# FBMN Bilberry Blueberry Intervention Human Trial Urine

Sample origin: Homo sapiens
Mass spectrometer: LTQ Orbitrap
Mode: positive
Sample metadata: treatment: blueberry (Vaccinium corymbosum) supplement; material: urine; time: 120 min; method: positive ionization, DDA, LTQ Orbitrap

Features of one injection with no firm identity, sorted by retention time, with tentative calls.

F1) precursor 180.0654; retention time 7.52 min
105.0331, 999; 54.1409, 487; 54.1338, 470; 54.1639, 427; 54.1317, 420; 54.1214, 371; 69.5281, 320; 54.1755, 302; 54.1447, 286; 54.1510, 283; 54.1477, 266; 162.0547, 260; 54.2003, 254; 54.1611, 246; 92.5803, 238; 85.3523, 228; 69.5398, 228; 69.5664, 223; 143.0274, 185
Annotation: Ion C9H10NO3+, likely [M+H]+ of C9H9NO3; structure open. Some main peaks are unassigned, so the spectrum may be mixed.

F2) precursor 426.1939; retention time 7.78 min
301.1791, 999 = C19H25O3+; 408.1838, 362 = C21H30NO5S+; 341.3669, 261; 208.0633, 188 = C7H14NO4S+; 165.0904, 176 = C10H13O2+; 283.1678, 138 = C19H23O2+; 273.1850, 116 = C18H25O2+; 343.1066, 95; 143.0302, 93; 250.1094, 88 = C10H20NO4S+; 193.1253, 84 = C9H21O2S+; 193.1601, 81; 177.0903, 73 = C11H13O2+; 193.2092, 70; 193.1419, 62; 205.1226, 56 = C13H17O2+; 193.1722, 56; 307.6727, 55; 343.1434, 52; 341.2545, 51; 341.3146, 49; 240.0760, 45; 348.9330, 43; 319.3864, 42; 274.1121, 42; 255.1736, 41 = C18H23O+
Annotation: Tentative composition C21H32NO6S+. Confidence 0.55.

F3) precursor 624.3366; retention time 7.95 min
448.3046, 999 = C26H42NO5+; 606.3271, 636 = C32H48NO10+; 341.3940, 502; 572.1347, 317; 467.0310, 247; 474.9478, 164; 191.7689, 152; 193.1805, 126; 348.9427, 123; 193.1517, 111; 343.1249, 109 = C15H21NO8+•; 193.1280, 99; 193.1355, 93; 353.2090, 93 = C23H29O3+; 307.6793, 85; 193.2157, 82; 262.7047, 81; 467.1880, 79; 478.7833, 78; 193.2004, 77; 466.9224, 76; 383.8456, 74; 168.1331, 69; 282.7044, 67; 466.9646, 65; 319.3859, 64; 479.2759, 60; 341.2887, 60; 173.0717, 59; 478.6561, 57
Annotation: Tentative composition C32H50NO11+. Confidence 0.58.

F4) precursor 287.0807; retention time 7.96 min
177.0671, 999 = C7H14O3P+; 193.1359, 81; 193.2164, 79; 143.0386, 73; 191.7741, 57; 193.1729, 55; 193.2482, 52; 70.9211, 42; 241.1945, 41
Annotation: [M+H]+ of C9H20O6P2; best candidate, uncertain: CCC1(COP(C)(=O)OC)COP(C)(=O)OC1. A better scan would help confirm this. Confidence 0.66.
Structure candidates for C9H20O6P2 [M+H]+, most likely first: CCC1(COP(C)(=O)OC)COP(C)(=O)OC1: 0.66; not listed: 0.34

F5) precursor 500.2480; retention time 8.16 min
307.1897, 999 = C18H27O4+; 289.1792, 991 = C18H25O3+; 341.4056, 417; 467.0244, 193; 343.1174, 135; 191.7787, 131; 193.2187, 131; 143.0401, 123; 193.1887, 110; 474.9607, 99; 483.2156, 89; 191.1054, 87 = C12H15O2+; 348.9445, 78; 168.1294, 77; 193.2493, 77; 307.6953, 73; 319.3347, 67; 331.1861, 58; 193.2004, 54; 185.0538, 52; 319.7796, 48; 155.8766, 47; 467.1660, 47; 283.1175, 44 = C14H19O6+; 184.8909, 43
Annotation: Tentative composition C24H38NO10+. Confidence 0.79.

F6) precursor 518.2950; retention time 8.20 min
342.2632, 999 = C19H36NO4+; 341.4106, 299; 283.1903, 191 = C16H27O4+; 467.0156, 165; 191.7686, 77; 143.0329, 75; 193.1911, 71; 343.1118, 67; 193.1465, 67; 307.6802, 64; 193.2378, 64; 193.1638, 61; 193.2176, 59; 474.9298, 56; 348.9261, 47; 319.3821, 43; 319.2647, 42
Annotation: Tentative composition C25H44NO10+. Confidence 0.80.

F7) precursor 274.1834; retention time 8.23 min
257.1563, 999 = C14H25O2S+; 193.2011, 120; 173.0638, 116; 143.0284, 104; 229.1258, 95 = C12H21O2S+; 76.9173, 89; 193.1657, 74; 70.9211, 66; 193.2203, 64; 193.1445, 62; 193.2337, 59; 189.0529, 54; 193.1249, 41 = C9H21O2S+
Annotation: Tentative composition C14H28NO2S+. A better scan would help confirm this. Confidence 0.69.

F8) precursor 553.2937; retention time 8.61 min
376.2477, 999 = C22H34NO4+; 331.1900, 851 = C20H27O4+; 392.2790, 551 = C23H38NO4+; 424.2509, 523 = C23H38NO4S+; 201.1636, 369 = C15H21+; 229.1581, 276 = C16H21O+; 187.1476, 202 = C14H19+; 467.0198, 201; 143.0340, 144; 191.7679, 128; 193.1813, 103; 211.1481, 102 = C16H19+; 343.1180, 90; 535.2790, 82; 193.2176, 79; 193.1622, 77; 474.9142, 71; 193.2363, 71; 169.1004, 68 = C13H13+; 467.1659, 64; 348.9119, 62; 319.3195, 62; 261.1143, 60 = C12H21O4S+; 511.2737, 58; 193.1998, 58; 170.9705, 54; 383.8237, 53; 460.3492, 47; 323.0925, 47; 287.8769, 44; 203.7752, 44; 509.2645, 43; 305.9200, 42
Annotation: Tentative composition C28H45N2O7S+. Confidence 0.58.

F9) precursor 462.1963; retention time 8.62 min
251.1271, 999 = C14H19O4+; 269.1372, 273 = C14H21O5+; 143.0403, 139; 343.1251, 135 = C15H21NO8+•; 193.1570, 131; 191.7761, 115; 193.2317, 111; 262.7071, 105; 353.2198, 100; 193.1380, 81; 348.9283, 81; 307.6937, 74; 156.9861, 66; 209.1163, 61 = C12H17O3+; 193.1799, 60; 341.2982, 58; 240.2742, 57; 170.9769, 55 = C2H3O9+; 319.2778, 51; 281.1988, 50; 383.8327, 49; 427.1721, 48; 193.0829, 48; 207.9676, 46; 414.2699, 44
Annotation: Ion C20H32NO11+, likely [M+NH4]+ of C20H28O11; structure open. Confidence 0.82.

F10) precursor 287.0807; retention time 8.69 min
177.0670, 999 = C7H14O3P+; 193.1299, 63; 262.7124, 63; 193.2037, 60; 193.1638, 58; 143.0311, 54; 193.1057, 51; 70.9209, 50
Annotation: [M+H]+ of C9H20O6P2; best candidate, uncertain: CCC1(COP(C)(=O)OC)COP(C)(=O)OC1. A better scan would help confirm this. Confidence 0.66.
Structure candidates for C9H20O6P2 [M+H]+, most likely first: CCC1(COP(C)(=O)OC)COP(C)(=O)OC1: 0.66; not listed: 0.34

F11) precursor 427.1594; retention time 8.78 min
409.1480, 999 = C20H25O9+; 341.3799, 277; 251.1274, 106 = C14H19O4+; 343.1251, 92; 193.2017, 83; 193.1093, 80; 193.2283, 79; 193.2459, 78; 353.2779, 70; 193.1668, 70; 143.0443, 62; 341.4184, 60; 193.1255, 60; 348.9251, 59; 193.1501, 58; 341.3347, 54; 191.7802, 49; 262.7190, 42; 173.1027, 40; 353.2202, 40
Annotation: Tentative composition C20H27O10+. Another ion of the same compound would help confirm this. Confidence 0.52.

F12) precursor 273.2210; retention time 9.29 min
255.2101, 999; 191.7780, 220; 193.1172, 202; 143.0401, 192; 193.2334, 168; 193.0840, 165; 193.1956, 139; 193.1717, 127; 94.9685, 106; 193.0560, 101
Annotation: Ion C19H29O+, likely [M+H]+ of C19H28O; structure open. Some main peaks are unassigned, so the spectrum may be mixed.

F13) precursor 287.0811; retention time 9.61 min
177.0670, 999 = C7H14O3P+; 193.2296, 106; 193.1172, 82; 193.0379, 77 = C3H15O5P2+; 143.0304, 72; 70.9213, 66; 193.0943, 61; 193.0750, 56; 193.1984, 56; 193.1752, 51; 193.0185, 45; 76.9184, 44; 193.1400, 40
Annotation: Ion C9H21O6P2+, likely [M+H]+ of C9H20O6P2; structure open. A better scan would help confirm this. Confidence 0.70.
Structure candidates for C9H20O6P2 [M+H]+, most likely first: CCC1(COP(C)(=O)OC)COP(C)(=O)OC1: 0.24; not listed: 0.76

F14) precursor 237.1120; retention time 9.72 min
209.1167, 999 = C12H17O3+; 193.1306, 109; 143.0358, 101; 193.2430, 97; 193.0502, 94; 191.7725, 89; 193.2123, 80; 193.0897, 66; 70.9216, 53; 168.1326, 49; 193.1697, 49; 193.1064, 47; 193.1488, 45; 193.0284, 42; 156.9830, 41
Annotation: Tentative composition C13H17O4+. Confidence 0.80.

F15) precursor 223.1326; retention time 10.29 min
167.0698, 999 = C9H11O3+; 135.0435, 433 = C8H7O2+; 153.0544, 390 = C8H9O3+; 143.0343, 191; 193.2148, 162; 193.1870, 162; 191.7679, 148; 193.1079, 143; 70.9209, 128; 193.1599, 119; 193.1392, 108; 193.1194, 88; 168.1202, 88; 193.2464, 83; 191.1064, 82 = C12H15O2+; 193.0832, 73; 94.9640, 69
Annotation: Ion formula C13H19O3+; adduct and structure open. A better scan would help confirm this. Confidence 0.96.

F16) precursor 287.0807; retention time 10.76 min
177.0669, 999 = C7H14O3P+; 143.0206, 141; 193.1599, 136; 193.1512, 135; 193.0718, 131; 193.1113, 122; 262.7038, 114; 70.9212, 107; 193.1832, 89; 193.2222, 86; 262.7297, 86; 193.0526, 80; 120.1258, 75; 138.9507, 69; 148.8214, 67; 193.2475, 66; 269.0385, 66; 283.0000, 61; 147.8963, 59; 170.9730, 59; 127.9268, 58; 90.9926, 56; 193.2043, 47
Annotation: [M+H]+ of C9H20O6P2; best candidate, uncertain: CCC1(COP(C)(=O)OC)COP(C)(=O)OC1. Confidence 0.60.
Structure candidates for C9H20O6P2 [M+H]+, most likely first: CCC1(COP(C)(=O)OC)COP(C)(=O)OC1: 0.60; not listed: 0.40

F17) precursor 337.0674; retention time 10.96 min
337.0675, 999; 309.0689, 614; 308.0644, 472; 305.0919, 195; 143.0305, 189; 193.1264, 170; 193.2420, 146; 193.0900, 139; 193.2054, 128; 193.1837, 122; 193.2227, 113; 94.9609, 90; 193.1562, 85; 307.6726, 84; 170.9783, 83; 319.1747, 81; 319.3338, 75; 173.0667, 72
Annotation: Tentative composition C23H13OS+. A better scan would help confirm this.

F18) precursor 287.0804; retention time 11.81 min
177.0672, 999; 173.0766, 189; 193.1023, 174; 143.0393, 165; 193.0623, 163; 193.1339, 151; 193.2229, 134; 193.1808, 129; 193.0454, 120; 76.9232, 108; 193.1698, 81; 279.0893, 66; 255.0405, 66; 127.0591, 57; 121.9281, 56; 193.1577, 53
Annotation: Tentative composition C9H21O6P2+. A better scan would help confirm this.
